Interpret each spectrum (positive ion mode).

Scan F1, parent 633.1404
MAIN PEAKS: 357.066 [C11H17O13+] 633.149 [precursor]
OTHER PEAKS: 223.062 [C11H11O5+] 224.065 225.054 226.046 227.044 [C12H12KO2+] 285.010 286.009 287.007 288.009 299.059 [C9H15O11+] 300.060 301.061 [C18H14KO2+] 302.057 305.019 [C16H10KO4+] 355.071 [C8H19O15+] 356.068 358.072 359.035 [C12H16KO10+] 359.069 360.029 361.023 [C9H13O15+] 373.091 [C14H22KO9+] 375.076 [C11H19O14+] 494.497 630.385 631.370
Assignment: Tentative composition C24H34KO17+. tR 11.4 min.

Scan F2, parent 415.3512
MAIN PEAKS: 151.074 [C9H11O2+] 161.130 191.107 [C12H15O2+] 273.220 [C19H29O+ (C9H18O lost)]
OTHER PEAKS: 109.099 [C8H13+] 123.078 152.078 177.091 [C11H13O2+] 255.210 [C19H27+ (C9H20O2 lost)]
Assignment: Tentative composition C28H47O2+. Class: Prenol lipids. tR 10.5 min.
Structure candidates for C28H46O2 [M+H]+, most likely first: CC(C)=CCCC(C)CCCC(C)CCCC1(C)CCc2cc(O)c(C)c(C)c2O1 14% | CC(C)=CCCC(C)CCCC(C)CCCC1(C)CCc2c(C)c(O)cc(C)c2O1 13% | not listed 73%

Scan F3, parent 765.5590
MAIN PEAKS: 135.117 [C10H15+] 275.201 [C18H27O2+] 309.252 310.258 335.263 337.253 [C24H33O+] 339.263 355.264 [C24H35O2+] 356.264 357.231 [C19H33O6+] 357.278 [C24H37O2+] 358.284 373.273 [C24H37O3+] 374.274 391.284 [C24H39O4+] 392.285
OTHER PEAKS: 149.132 [C11H17+] 175.149 [C13H19+] 184.074 195.135 235.207 [C16H27O+] 245.156 [C16H21O2+] 261.218 313.275 [C19H37O3+] 321.248 337.169 338.260 355.225 [C23H31O3+]
Assignment: Ion C48H77O7+, likely [M+H]+ of C48H76O7; structure open. tR 10.9 min.
Structure candidates, most likely first: CC(CCC(=O)OC1CCC2(C)C(C1)CC(O)C1C2CCC2(C)C(C(C)CCC(=O)O)CCC12)C1CCC2C3C(=O)CC4CC(O)CCC4(C)C3CCC12C as [M+H]+ 13% | CC(CCC(=O)O)C1CCC2C3C(O)CC4CC(OC(=O)CCC(C)C5CCC6C7C(O)CC8CC(O)CCC8(C)C7CC(O)C56C)CCC4(C)C3CCC12C as [M+H-H2O]+ 9% | CC(CCC(=O)OC1CCC2(C)C(CCC3C2CC(O)C2(C)C(C(C)CCC(=O)O)CCC32)C1)C1CCC2C3CCC4CC(O)CCC4(C)C3CC(=O)C12C as [M+H]+ 4% | CC(CCC(=O)O)C1CCC2C3C(O)CC4CC(OC(=O)CCC(C)C5CCC6C7CCC8CC(O)CCC8(C)C7CC(=O)C56C)CCC4(C)C3CCC12C as [M+H]+ (in silico) 3% | not listed 71%

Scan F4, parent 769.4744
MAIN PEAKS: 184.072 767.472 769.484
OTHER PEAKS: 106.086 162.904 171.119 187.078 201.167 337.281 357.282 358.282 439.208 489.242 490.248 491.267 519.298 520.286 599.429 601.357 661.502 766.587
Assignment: Tentative composition C40H70N2O10P+. tR 11.7 min.

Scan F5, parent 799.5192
MAIN PEAKS: 519.291 521.303 799.530 [precursor]
OTHER PEAKS: 109.101 [C8H13+] 121.101 127.037 133.102 [C10H13+] 175.124 184.073 201.158 231.190 243.090 263.232 [C16H32NaO+] 335.260 [C21H35O3+] 337.272 338.197 338.270 497.298 499.333 515.362 519.243 [C26H41NaO7P+] 520.294 521.184 522.309
Assignment: A weak lead: PA 42:6, C45H77O8P, [M+Na]+. Another ion of the same compound would help confirm this. tR 13.4 min.

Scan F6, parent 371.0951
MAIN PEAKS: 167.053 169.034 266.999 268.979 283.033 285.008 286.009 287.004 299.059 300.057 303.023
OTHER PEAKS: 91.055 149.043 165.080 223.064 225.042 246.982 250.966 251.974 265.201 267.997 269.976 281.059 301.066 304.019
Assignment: Likely siloxane background ion. tR 10.0 min.

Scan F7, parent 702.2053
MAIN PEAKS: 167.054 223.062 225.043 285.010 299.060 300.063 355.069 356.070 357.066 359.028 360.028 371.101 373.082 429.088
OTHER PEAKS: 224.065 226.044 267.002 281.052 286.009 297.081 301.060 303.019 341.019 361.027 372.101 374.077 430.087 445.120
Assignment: Likely siloxane background ion. tR 12.6 min.

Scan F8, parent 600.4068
MAIN PEAKS: 105.068 [C8H9+] 119.084 [C9H11+] 121.100 [C9H13+] 133.099 143.084 [C11H11+] 145.100 [C11H13+] 157.100 [C12H13+] 159.116 [C12H15+] 165.090 [C10H13O2+] 167.106 [C10H15O2+] 169.101 171.116 [C13H15+] 173.132 [C13H17+] 175.112 [C12H15O+] 183.116 185.132 [C14H17+] 195.116 197.132 199.148 [C15H19+] 203.142 [C14H19O+] 209.132 211.148 221.153 [C14H21O2+] 223.149 [C17H19+] 233.153 [C15H21O2+] 255.174 303.195 [C19H27O3+] 352.239
Assignment: A weak lead: LPC 24:4, C32H58NO7P, [M+H]+. A better scan would help confirm this. tR 9.0 min.

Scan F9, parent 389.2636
MAIN PEAKS: 107.088 111.072 119.083 121.103 [C9H13+] 123.078 133.100 [C10H13+] 145.099 [C11H13+] 147.118 [C11H15+] 157.100 [C12H13+] 159.116 [C12H15+] 171.112 183.117 [C14H15+] 197.130 [C15H17+ (C9H20O4 lost)] 199.149 [C15H19+ (C9H18O4 lost)] 211.149 [C16H19+ (C8H18O4 lost)] 215.142 [C15H19O+ (C9H18O3 lost)] 215.180 [C16H23+ (C8H14O4 lost)] 216.183 223.147 225.162 [C17H21+ (C7H16O4 lost)] 229.155 261.180 295.201 307.238 [C23H31+ (CH6O4 lost)] 325.251 [C23H33O+ (CH2O2 + H2O lost)] 326.258 335.235 [C24H31O+ (3 H2O lost)] 353.244 [C24H33O2+ (2 H2O lost)]
Assignment: Ion C24H37O4+, likely [M+H]+ of C24H36O4; structure open. Class: Steroids and steroid derivatives. tR 4.2 min.
Structure candidates for C24H36O4 [M+H]+, most likely first: 3,12-Diketocholanic acid, CC(CCC(=O)O)C1CCC2C3CCC4CC(=O)CCC4(C)C3CC(=O)C12C 47% | 7,12-Dioxo-5beta-cholan-24-oic acid, CC(CCC(=O)O)C1CCC2C3C(=O)CC4CCCCC4(C)C3CC(=O)C12C 3% | not listed 50%

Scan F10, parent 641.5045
MAIN PEAKS: 106.047 121.100 [C9H13+] 145.060 [C5H9N2O3+] 237.220 [C16H29O+] 238.221 266.248 [C17H32NO+] 267.246 [C16H31N2O+] 294.241 [C18H32NO2+] 312.254 [C18H34NO3+] 313.260 381.273 [C21H37N2O4+] 399.281 [C21H39N2O5+]
OTHER PEAKS: 123.116 [C9H15+] 137.057 [C3H9N2O4+] 141.125 [C9H17O+] 143.043 [C5H7N2O3+] 146.063 147.118 [C11H15+] 149.131 [C11H17+] 163.071 [C5H11N2O4+] 181.163 187.071 [C7H11N2O4+] 207.208 [C15H27+] 219.211 [C16H27+] 295.239 330.257 382.271 400.288
Assignment: Ion C36H69N2O7+, likely [M+H]+ of C36H68N2O7; structure open. Class: Carboxylic acids and derivatives. tR 13.7 min.
Structure candidates for C36H68N2O7 [M+H]+, most likely first: CC(C)CCCCCCCCCCCC(=O)OC(CCCCCCCCCCC(C)C)CC(=O)NCC(=O)NC(CO)C(=O)O 9% | Topostin D (D640), CCCCCCCCCCCCCC(CC(=O)NCC(=O)NC(CO)C(=O)O)OC(=O)CCCCCCCCCCCC(C)C 9% | NAGlySer 15:0/16:0, CCCCCCCCCCCCCCC(=O)OC(CCCCCCCC)CCCCCCC(=O)NCC(=O)NC(CO)C(=O)O 5% | not listed 77%

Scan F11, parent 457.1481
MAIN PEAKS: 85.027 97.026 109.027 115.037 127.038 133.048 [C5H9O4+] 145.048 163.060 [C6H11O5+] 241.070
OTHER PEAKS: 91.037 [C3H7O3+] 99.041 [C3H8NaO2+] 116.040 128.043 146.052 193.051 [C10H9O4+] 199.074 223.060 259.080 295.103
Assignment: Tentative composition C22H26NaO9+. The call may need more than this one scan. tR 2.4 min.

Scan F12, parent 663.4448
MAIN PEAKS: 439.205 [C26H32O4P+] 440.206 495.265 [C30H40O4P+ (C12H24 lost)] 496.265 497.269 551.329 [C34H48O4P+ (C8H16 lost)] 552.330 607.396 [C38H56O4P+ (C4H8 lost)] 608.399
OTHER PEAKS: 383.135 607.337
Assignment: Likely Tris(2,4-di-tert-butylphenyl)phosphate, CC(C)(C)c1ccc(OP(=O)(Oc2ccc(C(C)(C)C)cc2C(C)(C)C)Oc2ccc(C(C)(C)C)cc2C(C)(C)C)c(C(C)(C)C)c1 (C42H63O4P, [M+H]+). Class: Organic phosphoric acids and derivatives. tR 15.7 min.
Structure candidates for C42H63O4P [M+H]+, most likely first: Tris(2,4-di-tert-butylphenyl)phosphate, CC(C)(C)c1ccc(OP(=O)(Oc2ccc(C(C)(C)C)cc2C(C)(C)C)Oc2ccc(C(C)(C)C)cc2C(C)(C)C)c(C(C)(C)C)c1 84% | not listed 16%

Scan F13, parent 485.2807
MAIN PEAKS: 98.982 [H4O4P+] 155.009 [C3H8O5P+] 313.273 [C19H37O3+ (C3H9O6P lost)] 314.276
OTHER PEAKS: 173.021 [C3H10O6P+]
Assignment: Likely the lipid LPG 16:0 (C22H45O9P, [M+H]+). tR 5.7 min.

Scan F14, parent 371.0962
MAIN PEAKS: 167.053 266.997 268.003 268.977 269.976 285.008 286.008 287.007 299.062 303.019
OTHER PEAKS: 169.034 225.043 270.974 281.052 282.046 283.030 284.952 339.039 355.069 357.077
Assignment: Likely siloxane background ion. tR 11.4 min.

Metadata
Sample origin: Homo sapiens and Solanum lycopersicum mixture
MS platform: maXis
Sample: serum percent: 0; material: mixture of human serum (NIST SRM 1950), human fecal extracts and tomato seedling extract; extract: 70/30 methanol/water, SPE Oasis HLB
Title: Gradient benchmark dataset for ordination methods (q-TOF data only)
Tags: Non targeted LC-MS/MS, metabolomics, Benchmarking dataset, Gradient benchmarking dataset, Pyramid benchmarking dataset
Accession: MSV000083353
